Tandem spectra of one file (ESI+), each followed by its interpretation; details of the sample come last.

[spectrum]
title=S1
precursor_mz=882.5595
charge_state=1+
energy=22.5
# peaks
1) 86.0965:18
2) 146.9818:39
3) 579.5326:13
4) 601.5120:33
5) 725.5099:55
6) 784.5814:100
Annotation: Precursor loses H3PO4 to 784.5814. Small ions: 86.0965 C5H12N+. Formula: undetermined. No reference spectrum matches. RT = 9.5 min

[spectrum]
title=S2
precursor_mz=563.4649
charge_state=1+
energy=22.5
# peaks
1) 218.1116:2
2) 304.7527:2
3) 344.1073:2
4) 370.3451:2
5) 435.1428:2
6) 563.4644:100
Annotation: Ion formula C33H64NaO5+; adduct and structure open. Another ion of the same compound would help confirm this. RT = 9.5 min

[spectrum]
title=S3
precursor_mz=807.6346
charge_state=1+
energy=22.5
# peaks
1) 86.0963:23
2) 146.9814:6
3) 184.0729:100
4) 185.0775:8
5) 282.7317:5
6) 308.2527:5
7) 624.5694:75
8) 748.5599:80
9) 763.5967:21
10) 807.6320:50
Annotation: Tentative composition C45H89N2NaO6P+. RT = 9.5 min.
Fragment ions: m/z 86.0963 C5H12N+ | m/z 146.9814 C2H5NaO4P+ | m/z 748.5599 C42H80NNaO6P+ | m/z 763.5967 C44H85NaO6P+ | m/z 807.6320 precursor

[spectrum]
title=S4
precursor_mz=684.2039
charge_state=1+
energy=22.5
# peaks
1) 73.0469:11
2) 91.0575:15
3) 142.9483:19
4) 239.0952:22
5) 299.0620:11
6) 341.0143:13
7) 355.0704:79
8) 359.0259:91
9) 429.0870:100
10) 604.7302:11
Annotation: Likely siloxane background ion. RT = 9.5 min

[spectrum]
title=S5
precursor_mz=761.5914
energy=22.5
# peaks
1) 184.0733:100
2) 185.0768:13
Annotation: Probably PC 34:1, C42H82NO8P, as [M+H]+. The selected precursor is its M+1 isotope peak. The spectrum may be mixed. RT = 9.5 min

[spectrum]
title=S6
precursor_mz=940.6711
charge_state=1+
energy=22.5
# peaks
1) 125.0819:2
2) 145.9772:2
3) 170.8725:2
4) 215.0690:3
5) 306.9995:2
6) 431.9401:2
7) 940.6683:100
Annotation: Ion formula C50H95NNaO13+; adduct and structure open. Another ion of the same compound would help confirm this. RT = 9.5 min

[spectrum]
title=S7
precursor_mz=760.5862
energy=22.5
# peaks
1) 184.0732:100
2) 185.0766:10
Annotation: Probably PC 34:1, C42H82NO8P, as [M+H]+. The spectrum may be mixed. RT = 9.5 min.
Fragment ions: m/z 184.0732 C5H15NO4P+

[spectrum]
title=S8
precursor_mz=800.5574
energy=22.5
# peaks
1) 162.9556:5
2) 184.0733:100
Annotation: Probably PC 34:0, C42H84NO8P, as [M+K]+. Another ion of the same compound would help confirm this. The spectrum may be mixed. RT = 9.6 min.
Fragment ions: m/z 162.9556 C2H5KO4P+

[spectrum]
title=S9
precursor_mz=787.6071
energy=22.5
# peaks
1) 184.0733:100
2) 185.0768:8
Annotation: Ion formula C44H85NO8P+; adduct and structure open. Class: Glycerophospholipids. The selected precursor is its M+1 isotope peak. The spectrum may be mixed. RT = 9.6 min

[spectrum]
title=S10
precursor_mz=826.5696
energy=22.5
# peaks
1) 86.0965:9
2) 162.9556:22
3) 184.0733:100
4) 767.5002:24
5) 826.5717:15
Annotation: Probably PC 36:1, C44H86NO8P, as [M+K]+. Another ion of the same compound would help confirm this. The spectrum may be mixed. RT = 9.6 min.
Fragment ions: m/z 86.0965 C5H12N+ | m/z 162.9556 C2H5KO4P+ | m/z 767.5002 C41H77KO8P+ | m/z 826.5717 precursor

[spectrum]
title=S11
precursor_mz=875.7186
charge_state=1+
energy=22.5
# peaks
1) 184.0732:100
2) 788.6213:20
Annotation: Tentatively the lipid PC 41:1 (C49H96NO8P, [M+NH4]+). This scan alone may not settle the call. RT = 9.6 min.
Fragment ions: m/z 184.0732 C5H15NO4P+

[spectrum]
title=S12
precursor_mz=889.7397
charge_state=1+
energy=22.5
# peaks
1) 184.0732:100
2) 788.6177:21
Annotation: Tentatively the lipid PC 42:1 (C50H98NO8P, [M+NH4]+). RT = 9.6 min.
Fragment ions: m/z 184.0732 C5H15NO4P+ | m/z 788.6177 C44H87NO8P+

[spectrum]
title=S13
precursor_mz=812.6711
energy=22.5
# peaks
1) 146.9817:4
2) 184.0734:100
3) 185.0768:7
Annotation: Probably SM 42:3;O2, C47H91N2O6P, as [M+H]+. The selected precursor is its M+1 isotope peak. The spectrum may be mixed. RT = 9.6 min

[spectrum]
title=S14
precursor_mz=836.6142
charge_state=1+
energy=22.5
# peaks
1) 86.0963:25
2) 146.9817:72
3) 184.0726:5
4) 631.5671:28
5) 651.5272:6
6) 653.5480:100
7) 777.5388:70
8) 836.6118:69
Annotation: Probably PC 38:2, C46H88NO8P, as [M+Na]+. Another ion of the same compound would help confirm this. RT = 9.6 min.
Fragment ions: m/z 86.0963 C5H12N+ | m/z 146.9817 C2H5NaO4P+ | m/z 777.5388 C43H79NaO8P+ | m/z 836.6118 precursor

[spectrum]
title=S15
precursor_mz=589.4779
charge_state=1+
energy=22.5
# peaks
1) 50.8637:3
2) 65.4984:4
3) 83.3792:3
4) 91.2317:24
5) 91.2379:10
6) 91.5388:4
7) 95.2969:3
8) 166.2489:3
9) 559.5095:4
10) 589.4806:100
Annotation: Ion formula C35H66NaO5+; adduct and structure open. Another ion of the same compound would help confirm this. RT = 9.6 min

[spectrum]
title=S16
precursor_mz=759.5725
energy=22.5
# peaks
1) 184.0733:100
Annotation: Ion formula C42H81NO8P+; adduct and structure open. Class: Glycerophospholipids. The selected precursor is its M+1 isotope peak. The spectrum may be mixed. RT = 9.6 min

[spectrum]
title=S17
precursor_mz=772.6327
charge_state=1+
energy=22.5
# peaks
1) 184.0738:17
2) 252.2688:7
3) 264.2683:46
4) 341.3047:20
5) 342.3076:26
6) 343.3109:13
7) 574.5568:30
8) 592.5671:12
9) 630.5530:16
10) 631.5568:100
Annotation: Formula: undetermined. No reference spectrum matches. The spectrum may be mixed. RT = 9.6 min

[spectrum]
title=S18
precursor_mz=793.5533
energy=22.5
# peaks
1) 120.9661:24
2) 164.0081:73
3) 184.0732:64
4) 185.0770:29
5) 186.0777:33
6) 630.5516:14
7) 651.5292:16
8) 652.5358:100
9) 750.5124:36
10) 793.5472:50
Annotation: Tentative composition C43H80NNaO8P+. Class: Glycerophospholipids. The selected precursor is its M+1 isotope peak. RT = 9.7 min

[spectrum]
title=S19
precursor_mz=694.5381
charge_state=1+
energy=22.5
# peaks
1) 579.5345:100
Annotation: Tentative composition C37H77NO8P+. This scan alone may not settle the call. RT = 9.7 min

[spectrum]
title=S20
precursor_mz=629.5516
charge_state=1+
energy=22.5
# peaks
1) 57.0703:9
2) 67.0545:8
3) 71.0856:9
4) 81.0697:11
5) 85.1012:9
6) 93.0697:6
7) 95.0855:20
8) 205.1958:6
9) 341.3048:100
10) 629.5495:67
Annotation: Tentative composition C41H73O4+. RT = 9.7 min.
Fragment ions: m/z 57.0703 C4H9+ | m/z 67.0545 C5H7+ | m/z 71.0856 C5H11+ | m/z 81.0697 C6H9+ | m/z 85.1012 C6H13+ | m/z 93.0697 C7H9+ | m/z 95.0855 C7H11+ | m/z 205.1958 C15H25+ | m/z 341.3048 C21H41O3+ | m/z 629.5495 precursor

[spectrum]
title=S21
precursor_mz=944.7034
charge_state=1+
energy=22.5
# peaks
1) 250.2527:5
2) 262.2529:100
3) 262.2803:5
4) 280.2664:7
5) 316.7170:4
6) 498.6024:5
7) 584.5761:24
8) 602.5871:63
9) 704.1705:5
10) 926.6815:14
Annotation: Tentatively the lipid Hex2Cer 40:2;O2 (C52H97NO13, [M+H]+). RT = 9.7 min.
Fragment ions: m/z 250.2527 C17H32N+ | m/z 262.2529 C18H32N+ | m/z 584.5761 C40H74NO+ | m/z 602.5871 C40H76NO2+

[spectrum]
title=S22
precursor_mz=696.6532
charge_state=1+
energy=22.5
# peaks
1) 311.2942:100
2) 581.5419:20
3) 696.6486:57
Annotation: Tentatively 2-hydroxyethyl-methyl-bis(2-octadecanoyloxyethyl)azanium, CCCCCCCCCCCCCCCCCC(=O)OCC[N+](C)(CCO)CCOC(=O)CCCCCCCCCCCCCCCCC or a related isomer (C43H86NO5, [M]+). RT = 9.7 min.
Fragment ions: m/z 311.2942 C20H39O2+ | m/z 696.6486 precursor
Candidates, with the chance of each: 2-hydroxyethyl-methyl-bis(2-octadecanoyloxyethyl)azanium, CCCCCCCCCCCCCCCCCC(=O)OCC[N+](C)(CCO)CCOC(=O)CCCCCCCCCCCCCCCCC as [M]+, p=41% | CCCCCCCCCCCCCCCCCC(=O)OCCN(CCCO)CCOC(=O)CCCCCCCCCCCCCCCCC as [M+H]+, p=7% | other, p=52%

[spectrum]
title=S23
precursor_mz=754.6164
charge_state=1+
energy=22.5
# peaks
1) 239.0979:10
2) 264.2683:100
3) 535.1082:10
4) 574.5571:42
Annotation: Probably HexCer 38:2;O2, C44H83NO8, as [M+H]+. RT = 9.7 min.
Fragment ions: m/z 264.2683 C18H34N+ | m/z 574.5571 C38H72NO2+

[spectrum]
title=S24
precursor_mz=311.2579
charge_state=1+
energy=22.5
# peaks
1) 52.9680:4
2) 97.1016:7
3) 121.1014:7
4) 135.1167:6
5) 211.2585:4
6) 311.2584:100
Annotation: Tentative composition C19H35O3+. RT = 9.7 min.
Fragment ions: m/z 97.1016 C7H13+ | m/z 121.1014 C9H13+ | m/z 135.1167 C10H15+ | m/z 311.2584 precursor

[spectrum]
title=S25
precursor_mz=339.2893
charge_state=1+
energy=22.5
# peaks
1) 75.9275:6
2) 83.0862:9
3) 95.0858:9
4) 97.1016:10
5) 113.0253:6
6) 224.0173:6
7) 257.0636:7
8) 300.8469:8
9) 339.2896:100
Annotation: Tentative composition C21H39O3+. RT = 9.7 min

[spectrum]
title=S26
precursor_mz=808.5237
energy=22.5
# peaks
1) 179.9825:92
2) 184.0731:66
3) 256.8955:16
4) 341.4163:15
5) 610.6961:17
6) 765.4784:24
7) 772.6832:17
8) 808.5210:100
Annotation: Tentatively the lipid PE 38:3 (C43H80NO8P, [M+K]+). Another ion of the same compound would help confirm this. RT = 9.7 min.
Fragment ions: m/z 179.9825 C2H8KNO4P+ | m/z 765.4784 C41H75KO8P+ | m/z 808.5210 precursor

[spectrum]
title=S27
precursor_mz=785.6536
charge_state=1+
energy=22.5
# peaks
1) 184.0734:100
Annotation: Probably SM 40:2;O2, C45H89N2O6P, as [M+H]+. RT = 9.8 min.
Fragment ions: m/z 184.0734 C5H15NO4P+

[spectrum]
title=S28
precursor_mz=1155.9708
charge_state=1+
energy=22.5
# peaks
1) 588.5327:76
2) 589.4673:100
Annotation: Ion formula C70H132NaO10+; adduct and structure open. Another ion of the same compound would help confirm this. Much of the strong signal is not assigned to this ion. RT = 9.8 min

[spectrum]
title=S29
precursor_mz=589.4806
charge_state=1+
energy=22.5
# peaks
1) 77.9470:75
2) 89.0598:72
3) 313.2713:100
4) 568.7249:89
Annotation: Ion formula C35H66NaO5+; adduct and structure open. Another ion of the same compound would help confirm this. RT = 9.8 min

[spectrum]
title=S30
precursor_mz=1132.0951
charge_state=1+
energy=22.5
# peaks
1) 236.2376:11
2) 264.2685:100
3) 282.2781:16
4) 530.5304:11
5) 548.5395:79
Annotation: Tentative composition C72H143N2O6+. RT = 9.8 min.
Fragment ions: m/z 236.2376 C16H30N+ | m/z 264.2685 C18H34N+ | m/z 282.2781 C18H36NO+

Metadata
Organism or sample type: Homo sapiens
MS platform: Thermo Q Exactive Orbitrap
Sample metadata: treatment: desaturase inhibitor; strain: HepG2; material: HepG2 cells; method: Reversed phase; Acquity CSH C18 (100 x 2.1mm, 1.7um); time: 24 h; variable: SDC_i
Title: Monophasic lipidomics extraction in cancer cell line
